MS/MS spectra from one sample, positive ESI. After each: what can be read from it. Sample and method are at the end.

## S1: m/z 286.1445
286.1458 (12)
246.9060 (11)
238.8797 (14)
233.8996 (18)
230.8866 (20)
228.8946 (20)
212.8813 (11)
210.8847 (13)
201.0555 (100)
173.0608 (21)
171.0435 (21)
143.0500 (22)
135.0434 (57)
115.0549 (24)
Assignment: Composition C17H20NO3+; not identified further. Likely class: Benzodioxoles. This scan alone may not settle the call. Estimated probability 0.98. Eluted at 11.3 min.
Peak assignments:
  286.1458: C17H20NO3+ (precursor)
  201.0555: C12H9O3+ loss of C5H11N
  171.0435: C11H7O2+ loss of C6H13NO
  143.0500: C10H7O+ loss of C7H13NO2
  135.0434: C8H7O2+ loss of C9H13NO
  115.0549: C9H7+ loss of C8H13NO3

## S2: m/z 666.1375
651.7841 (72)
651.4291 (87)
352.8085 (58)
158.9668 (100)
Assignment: Reads as inorganic or metal-containing ion. Estimated probability 0.65. Eluted at 11.6 min.

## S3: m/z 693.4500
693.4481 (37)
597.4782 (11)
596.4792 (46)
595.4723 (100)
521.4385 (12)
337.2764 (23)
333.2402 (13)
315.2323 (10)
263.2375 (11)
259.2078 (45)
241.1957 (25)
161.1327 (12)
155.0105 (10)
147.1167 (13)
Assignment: Losses from the precursor: H3PO4 to 595.4723. Low-mass fragments fit 161.1327 C12H17+, 147.1167 C11H15+. No confident formula. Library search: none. Eluted at 9.6 min.

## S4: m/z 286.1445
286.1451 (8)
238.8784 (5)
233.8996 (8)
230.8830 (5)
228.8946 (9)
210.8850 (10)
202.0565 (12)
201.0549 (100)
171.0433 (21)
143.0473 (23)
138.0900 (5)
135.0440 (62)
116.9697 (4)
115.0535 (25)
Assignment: Composition C17H20NO3+; not identified further. This scan alone may not settle the call. Estimated probability 0.98. Eluted at 10.2 min.
Peak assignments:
  286.1451: C17H20NO3+ (precursor)
  201.0549: C12H9O3+ loss of C5H11N
  171.0433: C11H7O2+ loss of C6H13NO
  135.0440: C8H7O2+ loss of C9H13NO
  115.0535: C9H7+ loss of C8H13NO3

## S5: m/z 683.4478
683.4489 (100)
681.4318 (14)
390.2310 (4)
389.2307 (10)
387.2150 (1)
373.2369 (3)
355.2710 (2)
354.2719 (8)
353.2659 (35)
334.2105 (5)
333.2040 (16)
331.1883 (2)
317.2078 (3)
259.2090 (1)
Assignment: C39H64NaO8+; most likely C39H64O8 as [M+Na]+. No structure assigned. Estimated probability 0.82. Eluted at 8.5 min.
Peak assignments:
  683.4489: C39H64NaO8+ (precursor)
  373.2369: C23H33O4+
  353.2659: C19H38NaO4+
  333.2040: C18H30NaO4+
  331.1883: C18H28NaO4+
  317.2078: C18H30NaO3+

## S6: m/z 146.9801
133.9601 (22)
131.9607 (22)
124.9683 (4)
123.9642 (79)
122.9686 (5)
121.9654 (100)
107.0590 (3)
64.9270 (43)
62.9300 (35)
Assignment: Reads as inorganic or metal-containing ion. Estimated probability 0.80. Eluted at 13.1 min.

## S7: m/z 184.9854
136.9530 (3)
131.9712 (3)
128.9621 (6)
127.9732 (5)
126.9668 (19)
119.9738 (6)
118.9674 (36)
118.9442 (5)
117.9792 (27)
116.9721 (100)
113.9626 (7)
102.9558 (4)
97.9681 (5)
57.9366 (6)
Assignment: Reads as inorganic or metal-containing ion. Estimated probability 0.80. Eluted at 13.2 min.

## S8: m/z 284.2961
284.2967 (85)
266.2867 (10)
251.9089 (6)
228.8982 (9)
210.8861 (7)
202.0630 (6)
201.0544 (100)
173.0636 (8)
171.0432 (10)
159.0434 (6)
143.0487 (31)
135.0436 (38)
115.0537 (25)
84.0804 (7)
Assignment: Low-mass fragments fit 84.0804 C5H10N+. No confident formula. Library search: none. Eluted at 9.8 min.

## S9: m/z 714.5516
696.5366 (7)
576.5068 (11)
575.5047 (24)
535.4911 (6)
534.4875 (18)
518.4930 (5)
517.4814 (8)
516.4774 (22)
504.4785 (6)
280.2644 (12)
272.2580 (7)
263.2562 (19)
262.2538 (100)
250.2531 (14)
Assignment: A weak lead: HexCer 34:2;O3, C40H75NO9, [M+H]+. Estimated probability 0.52. Eluted at 10.0 min.
Peak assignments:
  575.5047: C37H67O4+ loss of C3H9NO5
  534.4875: C34H64NO3+ loss of C6H12O6
  518.4930: C34H64NO2+ loss of C6H12O7
  516.4774: C34H62NO2+ loss of C6H14O7
  504.4785: C33H62NO2+
  280.2644: C18H34NO+
  272.2580: C16H34NO2+
  262.2538: C18H32N+
  250.2531: C17H32N+

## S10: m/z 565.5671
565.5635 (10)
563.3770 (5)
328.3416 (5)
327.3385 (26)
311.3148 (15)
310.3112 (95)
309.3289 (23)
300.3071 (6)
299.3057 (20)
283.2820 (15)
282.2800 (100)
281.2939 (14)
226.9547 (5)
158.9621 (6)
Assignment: [M+H]+ of C36H72N2O2; probably N-[2-(hexadecanoylamino)ethyl]octadecanamide, CCCCCCCCCCCCCCCCCC(=O)NCCNC(=O)CCCCCCCCCCCCCCC or a near isomer. Likely class: Fatty Acyls. Estimated probability 0.73. Eluted at 13.1 min.
Possible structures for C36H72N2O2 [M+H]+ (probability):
  N-[2-(hexadecanoylamino)ethyl]octadecanamide, CCCCCCCCCCCCCCCCCC(=O)NCCNC(=O)CCCCCCCCCCCCCCC, p=0.73
  not listed, p=0.27
Peak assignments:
  565.5635: C36H73N2O2+ (precursor)
  327.3385: C20H43N2O+
  310.3112: C20H40NO+
  299.3057: C18H39N2O+
  282.2800: C18H36NO+
  281.2939: C18H37N2+

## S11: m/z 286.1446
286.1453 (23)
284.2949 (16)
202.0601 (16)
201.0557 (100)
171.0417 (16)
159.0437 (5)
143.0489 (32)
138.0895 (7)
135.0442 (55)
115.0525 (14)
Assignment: Best ion formula, uncertain: C17H20NO3+. The call may need more than this one scan. Eluted at 8.8 min.

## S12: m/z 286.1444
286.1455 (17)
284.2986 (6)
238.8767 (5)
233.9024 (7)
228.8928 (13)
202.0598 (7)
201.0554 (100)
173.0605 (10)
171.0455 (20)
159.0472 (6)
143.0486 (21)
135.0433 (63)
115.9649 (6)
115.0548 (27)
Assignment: Candidate ion formulas, none certain: C17H20NO3+ 0.84. Top candidate: [M+H]+ of C17H19NO3. Under C17H20NO3+: fragments: 201.0554 C12H9O3+, 173.0605 C11H9O2+, 143.0486 C10H7O+, 135.0433 C8H7O2+, 115.0548 C9H7+. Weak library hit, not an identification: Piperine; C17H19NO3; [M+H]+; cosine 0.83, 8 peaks. Eluted at 9.9 min.

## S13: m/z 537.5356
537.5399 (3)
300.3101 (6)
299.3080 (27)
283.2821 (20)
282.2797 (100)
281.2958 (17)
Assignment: Best ion formula, uncertain: C34H69N2O2+. The call may need more than this one scan. Estimated probability 0.78. Eluted at 12.0 min.
Possible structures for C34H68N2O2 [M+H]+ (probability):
  N-[2-(hexadecanoylamino)ethyl]hexadecanamide, CCCCCCCCCCCCCCCC(=O)NCCNC(=O)CCCCCCCCCCCCCCC, p=0.48
  not listed, p=0.52
Peak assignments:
  537.5399: C34H69N2O2+ (precursor)
  282.2797: C18H36NO+
  281.2958: C18H37N2+

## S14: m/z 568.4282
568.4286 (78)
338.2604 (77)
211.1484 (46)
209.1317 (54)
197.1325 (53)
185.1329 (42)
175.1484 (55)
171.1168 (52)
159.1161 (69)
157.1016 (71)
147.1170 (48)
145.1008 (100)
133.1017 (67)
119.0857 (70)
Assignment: Low-mass fragments fit 171.1168 C13H15+, 159.1161 C12H15+, 157.1016 C12H13+, 147.1170 C11H15+, 145.1008 C11H13+, 133.1017 C10H13+, 119.0857 C9H11+. Candidate ion formulas, none certain: C36H59NO2P+ 0.11. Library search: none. Eluted at 9.7 min.

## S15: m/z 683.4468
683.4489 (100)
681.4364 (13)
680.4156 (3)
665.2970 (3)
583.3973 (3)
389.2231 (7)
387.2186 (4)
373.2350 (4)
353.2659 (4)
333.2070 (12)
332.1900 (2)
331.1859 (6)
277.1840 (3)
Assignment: Best ion formula, uncertain: C39H64NaO8+. This scan alone may not settle the call. Eluted at 8.4 min.

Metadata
Source given for the study: food metagenome
Instrument: maXis
Run details: material: Cucumber_raw
Title: Qemistree Food data set with inputs
